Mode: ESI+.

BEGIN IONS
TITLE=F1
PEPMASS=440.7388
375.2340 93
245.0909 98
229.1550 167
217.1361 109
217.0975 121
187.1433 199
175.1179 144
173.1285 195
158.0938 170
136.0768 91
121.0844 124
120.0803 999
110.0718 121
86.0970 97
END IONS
Small ions: 173.1285 C8H17N2O2+, 120.0803 C8H10N+, 86.0970 C5H12N+. RT 234 s.

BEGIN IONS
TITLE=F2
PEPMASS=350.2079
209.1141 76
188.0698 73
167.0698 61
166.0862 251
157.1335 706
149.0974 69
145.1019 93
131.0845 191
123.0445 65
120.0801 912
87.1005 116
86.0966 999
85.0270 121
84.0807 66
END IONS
[M+H]+ of C18H27N3O4; a weak lead is Ile-Ala-Phe, CCC(C)C(N)C(=O)NC(C)C(=O)NC(Cc1ccccc1)C(=O)O or something close to it. Class: Polypeptides. RT 236 s.
Ranked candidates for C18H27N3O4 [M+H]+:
  Ile-Ala-Phe, CCC(C)C(N)C(=O)NC(C)C(=O)NC(Cc1ccccc1)C(=O)O, p=68%
  Leu-Ala-Phe, CC(C)CC(N)C(=O)NC(C)C(=O)NC(Cc1ccccc1)C(=O)O, p=6%
  none of these, p=26%

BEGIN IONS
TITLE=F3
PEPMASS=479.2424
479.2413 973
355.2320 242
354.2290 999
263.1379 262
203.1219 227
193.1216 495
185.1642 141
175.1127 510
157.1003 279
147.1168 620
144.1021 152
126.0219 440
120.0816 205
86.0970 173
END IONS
Small ions: 147.1168 C11H15+, 144.1021 C7H14NO2+, 86.0970 C5H12N+. RT 239 s.

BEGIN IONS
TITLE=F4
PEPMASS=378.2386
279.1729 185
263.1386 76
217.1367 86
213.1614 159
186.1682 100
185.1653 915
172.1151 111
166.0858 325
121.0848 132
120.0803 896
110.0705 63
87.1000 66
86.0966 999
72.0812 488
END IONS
[M+H]+ of C20H31N3O4; a weak lead is Val-Ile-Phe, CCC(C)C(NC(=O)C(N)C(C)C)C(=O)NC(Cc1ccccc1)C(=O)O or something close to it. Class: Polypeptides. RT 241 s.
Ranked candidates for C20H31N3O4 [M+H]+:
  Val-Leu-Phe, CC(C)CC(NC(=O)C(N)C(C)C)C(=O)NC(Cc1ccccc1)C(=O)O, p=19%
  Val-Ile-Phe, CCC(C)C(NC(=O)C(N)C(C)C)C(=O)NC(Cc1ccccc1)C(=O)O, p=8%
  none of these, p=73%

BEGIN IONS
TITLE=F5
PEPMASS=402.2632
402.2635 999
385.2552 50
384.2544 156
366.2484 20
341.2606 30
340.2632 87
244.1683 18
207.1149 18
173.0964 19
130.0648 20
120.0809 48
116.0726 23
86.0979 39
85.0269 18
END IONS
Likely formula C24H35NO4 ([M+H]+, ion C24H36NO4+). A better scan would help confirm this. RT 241 s.
Ranked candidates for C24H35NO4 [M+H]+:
  Aspochalasin D, CC1=CC2C=C(C)C(C)C3C(CC(C)C)N=C(O)C23C(=O)C=CC(O)C(O)CC1, p=5%
  Aspergillin PZ, CC1=CC2C3C(CC(=O)C24C(=O)NC(CC(C)C)C4C1C)C1OC3(C)CCC1O, p=3%
  Aspochalasin M, CC1=CC2C=C(C)C(C)C3C(CC(C)C)NC(=O)C23C(=O)CCC(O)C(=O)CC1, p=3%
  none of these, p=89%

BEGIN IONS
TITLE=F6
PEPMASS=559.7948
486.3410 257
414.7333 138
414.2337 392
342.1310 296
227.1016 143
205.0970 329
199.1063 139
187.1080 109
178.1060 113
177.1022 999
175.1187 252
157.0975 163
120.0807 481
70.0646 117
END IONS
Small ions: 157.0975 C7H13N2O2+, 120.0807 C8H10N+, 70.0646 C4H8N+. RT 242 s.

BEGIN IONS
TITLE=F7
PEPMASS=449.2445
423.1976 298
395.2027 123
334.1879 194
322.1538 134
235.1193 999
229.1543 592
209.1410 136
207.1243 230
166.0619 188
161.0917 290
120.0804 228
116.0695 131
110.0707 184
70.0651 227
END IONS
Reads as magnesium adduct ion (MgC17H37N4O8+). RT 243 s.

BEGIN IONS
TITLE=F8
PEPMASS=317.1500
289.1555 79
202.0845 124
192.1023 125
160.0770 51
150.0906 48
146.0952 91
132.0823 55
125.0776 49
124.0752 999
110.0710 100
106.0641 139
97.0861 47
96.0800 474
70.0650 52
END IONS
Likely formula C17H20N2O4 ([M+H]+, ion C17H21N2O4+). A better scan would help confirm this. RT 243 s.
Ranked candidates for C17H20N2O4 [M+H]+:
  Cc1c(C=O)[nH]c(Cc2[nH]c(C=O)c(C)c2CCC(=O)O)c1C (in silico), p=11%
  none of these, p=89%

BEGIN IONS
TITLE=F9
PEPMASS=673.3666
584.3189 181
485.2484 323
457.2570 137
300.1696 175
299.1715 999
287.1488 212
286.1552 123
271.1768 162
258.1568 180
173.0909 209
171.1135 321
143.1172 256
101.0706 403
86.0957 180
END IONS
Main product ions: 171.1135 C8H15N2O2+, 101.0706 C4H9N2O+. Likely formula C32H48N8O8 ([M+H]+, ion C32H49N8O8+). RT 246 s.
Ranked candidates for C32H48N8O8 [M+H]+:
  CC(C)CC(NC(=O)CN)C(=O)NC(CCC(N)=O)C(=O)NC(Cc1c[nH]c2ccccc12)C(=O)NC(C(=O)NC(C)C(=O)O)C(C)C (in silico), p=10%
  none of these, p=90%

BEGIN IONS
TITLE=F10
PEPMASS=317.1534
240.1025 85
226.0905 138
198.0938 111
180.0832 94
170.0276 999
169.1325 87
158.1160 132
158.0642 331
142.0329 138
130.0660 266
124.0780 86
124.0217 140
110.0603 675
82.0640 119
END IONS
Losses from the precursor: C3H9NO2 to 226.0905. Ion formula probably C14H25N2O4S+. RT 248 s.

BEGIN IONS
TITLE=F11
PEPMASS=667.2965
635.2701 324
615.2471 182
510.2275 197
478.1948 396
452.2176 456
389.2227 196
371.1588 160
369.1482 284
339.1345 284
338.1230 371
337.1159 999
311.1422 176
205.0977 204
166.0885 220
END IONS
Losses from the precursor: CH4O to 635.2701. Ion formula probably C34H43N4O10+. RT 248 s.

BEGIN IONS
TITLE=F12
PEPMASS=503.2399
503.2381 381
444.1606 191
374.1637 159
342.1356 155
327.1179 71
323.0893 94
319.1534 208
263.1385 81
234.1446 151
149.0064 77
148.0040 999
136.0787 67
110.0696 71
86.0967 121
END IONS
Likely formula C21H40N2O8S ([M+Na]+, ion C21H40N2NaO8S+). Class: Fatty Acyls. A better scan would help confirm this. RT 249 s.
Ranked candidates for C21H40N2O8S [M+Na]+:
  C[N+](C)(C)CC(CC(=O)[O-])OC(=O)CCCCCCCCCCC(=O)NCCS(=O)(=O)O (in silico), p=18%
  none of these, p=82%

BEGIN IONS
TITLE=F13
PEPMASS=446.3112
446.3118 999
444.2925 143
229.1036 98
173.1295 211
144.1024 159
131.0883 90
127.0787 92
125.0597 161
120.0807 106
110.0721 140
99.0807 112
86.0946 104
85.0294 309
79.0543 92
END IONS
Ion formula probably C23H44NO7+. A better scan would help confirm this. RT 252 s.

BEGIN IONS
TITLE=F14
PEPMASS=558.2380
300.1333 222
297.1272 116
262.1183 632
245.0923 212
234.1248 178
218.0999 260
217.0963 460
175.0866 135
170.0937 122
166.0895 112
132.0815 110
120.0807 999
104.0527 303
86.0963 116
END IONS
Likely CSCCC(NC(=O)C(CC(N)=O)NC(=O)C(N)Cc1ccccc1)C(=O)NC(Cc1ccccc1)C(=O)O or a close isomer (C27H35N5O6S, [M+H]+). Class: Polypeptides. RT 254 s.
Ranked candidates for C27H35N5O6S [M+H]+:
  CSCCC(NC(=O)C(CC(N)=O)NC(=O)C(N)Cc1ccccc1)C(=O)NC(Cc1ccccc1)C(=O)O, p=73%
  none of these, p=27%

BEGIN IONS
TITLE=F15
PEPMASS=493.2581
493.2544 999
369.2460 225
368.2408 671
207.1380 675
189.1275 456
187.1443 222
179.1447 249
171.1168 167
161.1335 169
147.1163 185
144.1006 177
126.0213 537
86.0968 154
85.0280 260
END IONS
Small ions: 171.1168 C13H15+, 147.1163 C11H15+, 85.0280 C4H5O2+. RT 255 s.

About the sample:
Organism: Acinonyx jubatus
MS platform: maXis
Method: C18 positive ESI maXis
Health: healthy
Material: feces
Treatment: original diet (Special Beef)
Study: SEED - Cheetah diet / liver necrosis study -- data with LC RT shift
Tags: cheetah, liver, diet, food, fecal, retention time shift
